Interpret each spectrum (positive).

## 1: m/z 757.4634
strong (>30%): 757.4636 [C42H65N2O10+ precursor]
medium (5-30%): 697.4424 [C40H61N2O8+ (loss of C2H4O2)] 679.4317 [C40H59N2O7+ (loss of C2H6O3)] 739.4530 [C42H63N2O9+ (loss of H2O)]
weak (<5%): 661.4203 [C40H57N2O6+ (loss of C2H8O4)] 248.2008 [C16H26NO+] 643.4109 [C40H55N2O5+] 112.1108 95.0481 721.4431 149.0961 98.0954 93.0689 121.0997 123.0789 107.0843 133.1013 625.4042 119.0841 105.0687 135.0806 147.0805 83.0484 121.0649 95.0845 145.1012 308.2228 137.0942 161.0963 187.1116
Call: C42H65N2O10+; most likely C42H64N2O10 as [M+H]+. No structure assigned. RT 572 s.
Candidates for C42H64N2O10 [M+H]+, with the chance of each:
5% CNCCNCC1(O)C2OC(=O)C=C2C2C(CC3(O)C2(C)CCC2C3(O)CC3CC(C(C)C4CCCC4)CCC4C(O)CCC2(C=O)C34OC(C)=O)C1O (in silico)
3% CNCCNCC1(O)C2OC(=O)C=C2C2C(CC3(OC(C)=O)C2(C)CCC2C3(O)CC3CC(C(C)C4CCCC4)CCC4C(O)CCC2(C=O)C34O)C1O (in silico)
3% CNCCNCC1(O)C2OC(=O)C=C2C2C(CC3(O)C2(C)CCC2C3(O)CC3CC(C(C)C4CCCC4)CCC4C(OC(C)=O)CCC2(C=O)C34O)C1O (in silico)
89% not listed

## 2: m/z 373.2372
strong (>30%): 283.1688 [C19H23O2+ (loss of C4H10O2)] 327.1585 285.1481 [C18H21O3+ (loss of C5H12O)] 173.0959 [C12H13O+] 253.1218 149.0959 145.1010 341.2105 [C22H29O3+ (loss of CH4O)] 225.1270 [C16H17O+] 147.0802 [C10H11O+] 189.1272 [C13H17O+] 75.0446 [C3H7O2+] 205.1220 [C13H17O2+] 171.1165 [C13H15+] 187.1115 [C13H15O+] 309.1840 199.1115 [C14H15O+]
medium (5-30%): 159.0803 [C11H11O+] 171.0802 [C12H11O+] 83.0496 [C5H7O+] 105.0701 [C8H9+] 146.0724 [C10H10O+•] 161.0959 [C11H13O+] 207.1167 157.1010 [C12H13+] 119.0856 [C9H11+] 151.1115 [C10H15O+] 243.1013 [C15H15O3+] 135.0803 211.1114 [C15H15O+] 121.1012 373.2382 [C23H33O4+ precursor] 95.0495 [C6H7O+] 139.0752 [C8H11O2+] 227.1065 [C15H15O2+] 143.0854 [C11H11+]
Call: Best ion formula, uncertain: C23H33O4+. RT 563 s.

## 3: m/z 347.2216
strong (>30%): 247.1691 [C16H23O2+] 167.1066 [C10H15O2+] 83.0497 [C5H7O+] 119.0857 [C9H11+] 205.1222 [C13H17O2+] 133.1012 107.0858 [C8H11+] 145.1011 159.1168 [C12H15+] 171.1167 [C13H15+] 187.1479 [C14H19+] 147.1167 [C11H15+] 191.1065 [C12H15O2+] 211.1480 [C16H19+] 109.0651 [C7H9O+] 109.1015 [C8H13+] 187.1118 [C13H15O+] 229.1585 [C16H21O+] 157.1011 [C12H13+] 271.1689 [C18H23O2+ (loss of C3H8O2)] 329.2104 [C21H29O3+ (loss of H2O)]
medium (5-30%): 105.0702 [C8H9+] 269.1894 [C19H25O+ (loss of C2H6O3)] 99.0444 [C5H7O2+] 121.1013 153.0909 [C9H13O2+] 131.0855 [C10H11+] 95.0496 [C6H7O+] 289.1790 [C18H25O3+ (loss of C3H6O)] 135.0805 149.0961 185.1324 [C14H17+] 95.0859 [C7H11+] 315.1949 [C20H27O3+ (loss of CH4O)] 161.0960 [C11H13O+] 137.0961 [C9H13O+]
Call: C21H31O4+; most likely C21H30O4 as [M+H]+. No structure assigned. RT 587 s.

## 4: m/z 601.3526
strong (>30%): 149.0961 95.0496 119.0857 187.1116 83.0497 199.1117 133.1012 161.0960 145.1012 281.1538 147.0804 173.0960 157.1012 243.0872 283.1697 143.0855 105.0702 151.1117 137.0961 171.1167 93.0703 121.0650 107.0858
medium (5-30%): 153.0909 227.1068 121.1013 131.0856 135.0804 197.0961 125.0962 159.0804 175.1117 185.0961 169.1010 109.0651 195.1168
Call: Formula candidates: C38H49O6+ 0.66. The first would be C38H48O6 as [M+H]+. Under C38H49O6+: fragments: 283.1697 C19H23O2+, 281.1538 C19H21O2+, 243.0872 C11H15O6+, 227.1068 C15H15O2+, 199.1117 C14H15O+, 197.0961 C14H13O+, 195.1168 C15H15+, 187.1116 C13H15O+, 185.0961 C13H13O+, 175.1117 C12H15O+, 173.0960 C12H13O+, 171.1167 C13H15+, 169.1010 C13H13+, 161.0960 C11H13O+, 159.0804 C11H11O+, 157.1012 C12H13+, 153.0909 C9H13O2+, 151.1117 C10H15O+, 147.0804 C10H11O+, 143.0855 C11H11+, 137.0961 C9H13O+, 131.0856 C10H11+, 125.0962 C8H13O+, 121.0650 C8H9O+, 119.0857 C9H11+, 109.0651 C7H9O+, 107.0858 C8H11+, 105.0702 C8H9+, 95.0496 C6H7O+, 93.0703 C7H9+, 83.0497 C5H7O+. RT 573 s.

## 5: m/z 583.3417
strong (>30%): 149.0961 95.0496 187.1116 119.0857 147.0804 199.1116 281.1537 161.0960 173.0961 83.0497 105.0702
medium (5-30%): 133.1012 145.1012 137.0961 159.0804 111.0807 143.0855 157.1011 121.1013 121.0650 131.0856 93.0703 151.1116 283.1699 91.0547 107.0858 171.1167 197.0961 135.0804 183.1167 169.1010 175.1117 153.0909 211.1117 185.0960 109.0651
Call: Formula candidates: C38H47O5+ 0.66. Under C38H47O5+: main product ions: 283.1699 C19H23O2+, 281.1537 C19H21O2+, 211.1117 C15H15O+, 199.1116 C14H15O+, 197.0961 C14H13O+, 187.1116 C13H15O+, 185.0960 C13H13O+, 183.1167 C14H15+, 175.1117 C12H15O+, 173.0961 C12H13O+, 171.1167 C13H15+, 169.1010 C13H13+, 161.0960 C11H13O+, 159.0804 C11H11O+, 157.1011 C12H13+, 153.0909 C9H13O2+, 151.1116 C10H15O+, 147.0804 C10H11O+, 143.0855 C11H11+, 137.0961 C9H13O+, 131.0856 C10H11+, 121.0650 C8H9O+, 119.0857 C9H11+, 111.0807 C7H11O+, 109.0651 C7H9O+, 107.0858 C8H11+, 105.0702 C8H9+, 95.0496 C6H7O+, 93.0703 C7H9+, 91.0547 C7H7+, 83.0497 C5H7O+. RT 577 s.

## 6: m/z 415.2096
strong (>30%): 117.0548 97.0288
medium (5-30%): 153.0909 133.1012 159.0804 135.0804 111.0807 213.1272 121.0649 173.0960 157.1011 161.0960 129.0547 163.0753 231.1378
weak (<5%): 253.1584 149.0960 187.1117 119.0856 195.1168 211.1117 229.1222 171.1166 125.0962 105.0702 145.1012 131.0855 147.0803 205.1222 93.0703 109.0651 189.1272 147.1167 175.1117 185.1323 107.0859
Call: Formula candidates: C22H32NaO6+ 0.16. Low-mass fragments fit 157.1011 C12H13+, 153.0909 C9H13O2+, 129.0547 C6H9O3+, 121.0649 C8H9O+, 117.0548 C5H9O3+, 111.0807 C7H11O+, 97.0288 C5H5O2+. RT 570 s.

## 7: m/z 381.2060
strong (>30%): 153.0910 [C9H13O2+] 215.1067 [C14H15O2+] 229.1223 [C15H17O2+] 187.1118 [C13H15O+] 173.0962 [C12H13O+] 145.1012 111.0808 [C7H11O+] 381.2068 [C24H29O4+ precursor] 95.0496 [C6H7O+] 191.1067 [C12H15O2+] 121.0650 [C8H9O+] 349.2009 185.0962 [C13H13O+] 135.0805 169.1011 [C13H13+] 211.1120 [C15H15O+] 175.0755 [C11H11O2+] 107.0859 [C8H11+]
medium (5-30%): 125.0963 [C8H13O+] 83.0497 [C5H7O+] 109.0652 [C7H9O+] 159.1168 [C12H15+] 197.0963 [C14H13O+] 159.0805 [C11H11O+] 181.0860 [C10H13O3+] 109.1015 [C8H13+] 133.1013 93.0704 [C7H9+] 151.1117 [C10H15O+] 123.0807 105.0703 [C8H9+] 205.1223 [C13H17O2+] 119.0858 [C9H11+] 149.0962 143.0856 [C11H11+] 219.1375 [C14H19O2+]
Call: Best ion formula, uncertain: C24H29O4+. RT 588 s.

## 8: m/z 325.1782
strong (>30%): 325.1777 [C19H26NaO3+ precursor]
medium (5-30%): 195.1168 [C15H15+] 223.1117 [C16H15O+] 209.0962 83.0497 [C5H7O+] 207.1168 [C16H15+] 181.1010 [C14H13+] 209.1323 [C16H17+] 241.1218 [C16H17O2+ (loss of C3H9NaO)]
weak (<5%): 279.1735 307.1690 225.1271 [C16H17O+] 213.1272 [C15H17O+] 159.0804 [C11H11O+] 171.1167 [C13H15+] 119.0857 [C9H11+] 143.0855 [C11H11+] 137.0961 [C9H13O+] 157.1011 [C12H13+] 265.1585 [C19H21O+ (loss of H5NaO2)] 183.1166 [C14H15+] 269.1172 237.1273 [C17H17O+ (loss of C2H9NaO2)] 107.0858 [C8H11+] 135.0804 149.0961 237.1637 [C18H21+ (loss of CH5NaO3)] 109.1014 [C8H13+] 297.1846 221.1327 [C17H17+] 173.0961 [C12H13O+] 123.0806 199.1116 [C14H15O+] 251.1066 105.0702 [C8H9+] 187.1115 [C13H15O+]
Call: Best ion formula, uncertain: C19H26NaO3+. Another ion of the same compound would help confirm this. RT 569 s.

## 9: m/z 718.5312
strong (>30%): 117.0914 [C6H13O2+] 103.0758 [C5H11O2+] 175.1330 [C9H19O3+]
medium (5-30%): 161.1174 [C8H17O3+] 115.0757 [C6H11O2+] 101.0602 [C5H9O2+] 219.1591 [C11H23O4+] 233.1747 [C12H25O4+] 99.0809 [C6H11O+] 149.0963 97.0653 [C6H9O+] 101.0966 [C6H13O+] 95.0497 [C6H7O+]
weak (<5%): 87.0447 [C4H7O2+] 131.0706 [C6H11O3+] 89.0603 277.2009 686.3895 135.0807 137.0962 133.0861 447.3466 107.0859 121.1016 153.0914 109.0651 81.0705 83.0498 119.0859 145.0860 93.0705 87.0811 131.0854 109.1017 205.1223 95.0862
Call: C35H76NO13+; most likely C35H72O13 as [M+NH4]+. No structure assigned. RT 567 s.
Candidates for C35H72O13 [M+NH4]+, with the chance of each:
13% CC(O)COC(C)COC(C)COC(C)COC(C)COC(C)COC(C)COC(C)COC(C)COC(C)COC(C)COCCO (in silico)
5% CC(CO)OCC(C)OCC(C)OCC(C)OCC(C)OCC(C)OCC(C)OCC(C)OCC(C)OCC(C)OCC(C)OCCO (in silico)
82% not listed

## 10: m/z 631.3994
strong (>30%): 257.1031 133.1012
medium (5-30%): 149.0961 121.1013 119.0857 [C9H11+] 145.1011 153.0909 [C9H13O2+] 631.4044 [C40H55O6+ precursor] 107.0858 [C8H11+] 171.1168 [C13H15+] 157.1011 [C12H13+] 159.0805 [C11H11O+] 173.1326 [C13H17+] 167.1067 [C10H15O2+] 93.0692 [C7H9+] 105.0702 [C8H9+] 95.0485 [C6H7O+] 95.0848 [C7H11+] 183.1169 [C14H15+] 159.1169 [C12H15+] 613.3887 [C40H53O5+ (loss of H2O)] 135.0805 111.0807 [C7H11O+] 109.1015 [C8H13+] 131.0856 [C10H11+] 121.0650 [C8H9O+] 135.1168 [C10H15+] 137.0961 [C9H13O+] 83.0486 [C5H7O+] 209.1326 [C16H17+] 169.1010 [C13H13+] 161.0960 [C11H13O+] 197.1325 [C15H17+] 147.1168 [C11H15+] 195.1169 [C15H15+] 185.1325 [C14H17+]
Call: C40H55O6+; most likely C40H54O6 as [M+H]+. No structure assigned. Likely class: Prenol lipids. RT 561 s.

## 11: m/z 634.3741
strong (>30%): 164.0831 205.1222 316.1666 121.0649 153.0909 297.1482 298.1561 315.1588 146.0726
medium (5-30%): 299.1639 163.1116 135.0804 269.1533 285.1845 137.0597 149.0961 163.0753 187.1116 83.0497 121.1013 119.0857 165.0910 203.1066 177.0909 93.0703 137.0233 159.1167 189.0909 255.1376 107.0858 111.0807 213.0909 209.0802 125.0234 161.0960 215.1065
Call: Formula candidates: C38H52NO7+ 0.68. The first would be C38H51NO7 as [M+H]+. Under C38H52NO7+: main product ions: 315.1588 C19H23O4+, 299.1639 C19H23O3+, 297.1482 C19H21O3+, 285.1845 C19H25O2+, 269.1533 C18H21O2+, 255.1376 C17H19O2+, 215.1065 C14H15O2+, 213.0909 C14H13O2+, 209.0802 C11H13O4+, 205.1222 C13H17O2+, 203.1066 C13H15O2+, 189.0909 C12H13O2+, 187.1116 C13H15O+, 177.0909 C11H13O2+, 165.0910 C10H13O2+, 163.1116 C11H15O+, 163.0753 C10H11O2+, 161.0960 C11H13O+, 159.1167 C12H15+, 153.0909 C9H13O2+, 137.0597 C8H9O2+, 137.0233 C7H5O3+, 125.0234 C6H5O3+, 121.0649 C8H9O+, 119.0857 C9H11+, 111.0807 C7H11O+, 107.0858 C8H11+, 93.0703 C7H9+, 83.0497 C5H7O+. RT 581 s.

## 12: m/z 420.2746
strong (>30%): 75.0447 [C3H7O2+] 339.1953 [C22H27O3+ (loss of C2H11NO2)]
medium (5-30%): 223.1117 [C16H15O+] 157.0648 [C11H9O+] 177.0910 [C11H13O2+] 135.0805 173.0961 [C12H13O+] 83.0497 [C5H7O+] 195.1167 [C15H15+] 165.0910 [C10H13O2+] 307.1691 [C21H23O2+] 149.0961 97.0652 [C6H9O+] 237.1275 143.0855 [C11H11+]
weak (<5%): 255.1378 213.1272 [C15H17O+] 159.0804 [C11H11O+] 187.1116 [C13H15O+] 181.1011 [C14H13+] 265.1585 175.1118 279.1741 119.0858 161.0960 201.0910 251.1064 123.0806 109.0651 131.0856 227.1428 209.0962 105.0703 243.1378 107.0859 201.1273
Call: C24H38NO5+; most likely C24H34O5 as [M+NH4]+. No structure assigned. RT 584 s.

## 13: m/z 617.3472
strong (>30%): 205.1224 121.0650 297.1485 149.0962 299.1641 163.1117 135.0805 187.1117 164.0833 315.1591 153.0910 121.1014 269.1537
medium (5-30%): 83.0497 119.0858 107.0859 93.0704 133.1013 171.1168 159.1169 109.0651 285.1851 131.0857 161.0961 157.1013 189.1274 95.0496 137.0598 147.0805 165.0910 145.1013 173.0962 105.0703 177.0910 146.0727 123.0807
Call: Formula candidates: C38H49O7+ 0.69. The first would be C38H48O7 as [M+H]+. Under C38H49O7+: fragment formulas: 315.1591 C19H23O4+, 299.1641 C19H23O3+, 297.1485 C19H21O3+, 285.1851 C19H25O2+, 269.1537 C18H21O2+, 205.1224 C13H17O2+, 189.1274 C13H17O+, 187.1117 C13H15O+, 177.0910 C11H13O2+, 173.0962 C12H13O+, 171.1168 C13H15+, 165.0910 C10H13O2+, 163.1117 C11H15O+, 161.0961 C11H13O+, 159.1169 C12H15+, 157.1013 C12H13+, 153.0910 C9H13O2+, 147.0805 C10H11O+, 137.0598 C8H9O2+, 131.0857 C10H11+, 121.0650 C8H9O+, 119.0858 C9H11+, 109.0651 C7H9O+, 107.0859 C8H11+, 105.0703 C8H9+, 95.0496 C6H7O+, 93.0704 C7H9+, 83.0497 C5H7O+. RT 588 s.

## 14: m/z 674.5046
strong (>30%): 117.0913 [C6H13O2+] 175.1330 [C9H19O3+]
medium (5-30%): 233.1748 [C12H25O4+] 115.0757 [C6H11O2+] 89.0603 [C4H9O2+] 133.0861
weak (<5%): 99.0809 [C6H11O+] 101.0966 131.0705 145.0860 291.2166 87.0446 97.0653 95.0496
Call: Likely PPG (11), CC(O)COC(C)COC(C)COC(C)COC(C)COC(C)COC(C)COC(C)COC(C)COC(C)COC(C)CO (C33H68O12, [M+NH4]+). Likely class: Organooxygen compounds. RT 571 s.
Candidates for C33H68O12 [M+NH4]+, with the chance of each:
70% PPG (11), CC(O)COC(C)COC(C)COC(C)COC(C)COC(C)COC(C)COC(C)COC(C)COC(C)COC(C)CO
30% not listed

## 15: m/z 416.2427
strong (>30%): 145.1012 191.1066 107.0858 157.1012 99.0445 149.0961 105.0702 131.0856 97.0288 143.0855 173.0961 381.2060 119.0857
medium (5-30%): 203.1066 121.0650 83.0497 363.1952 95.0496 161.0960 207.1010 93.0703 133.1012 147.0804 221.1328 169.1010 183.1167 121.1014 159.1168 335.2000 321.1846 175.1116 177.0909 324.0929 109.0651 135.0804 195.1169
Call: Formula candidates: C24H34NO5+ 0.77. Under C24H34NO5+: assigned ions: 381.2060 C24H29O4+, 363.1952 C24H27O3+, 335.2000 C23H27O2+, 321.1846 C22H25O2+, 221.1328 C17H17+, 207.1010 C12H15O3+, 203.1066 C13H15O2+, 195.1169 C15H15+, 191.1066 C12H15O2+, 183.1167 C14H15+, 177.0909 C11H13O2+, 175.1116 C12H15O+, 173.0961 C12H13O+, 169.1010 C13H13+, 161.0960 C11H13O+, 159.1168 C12H15+, 157.1012 C12H13+, 147.0804 C10H11O+, 143.0855 C11H11+, 131.0856 C10H11+, 121.0650 C8H9O+, 119.0857 C9H11+, 109.0651 C7H9O+, 107.0858 C8H11+, 105.0702 C8H9+, 99.0445 C5H7O2+, 97.0288 C5H5O2+, 95.0496 C6H7O+, 93.0703 C7H9+, 83.0497 C5H7O+. Precursor loses H2O + NH3 to 381.2060. RT 564 s.

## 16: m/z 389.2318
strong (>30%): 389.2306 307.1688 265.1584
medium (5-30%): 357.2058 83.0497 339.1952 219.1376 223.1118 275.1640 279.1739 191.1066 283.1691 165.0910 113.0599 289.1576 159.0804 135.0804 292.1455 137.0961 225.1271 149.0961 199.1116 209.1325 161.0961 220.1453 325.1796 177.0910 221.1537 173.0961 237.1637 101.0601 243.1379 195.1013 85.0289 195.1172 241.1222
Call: Reads as calcium adduct ion (CaC17H37N2O5+). RT 561 s.

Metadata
Organism listed for the study: Bacillariophyta
MS platform: Q Exactive
Preparation in this study: Culture extracts concentrated by PPL solid-phase extraction; analysed on a Q Exactive LC-MS.
Extract: PPL solid-phase extraction
Dataset: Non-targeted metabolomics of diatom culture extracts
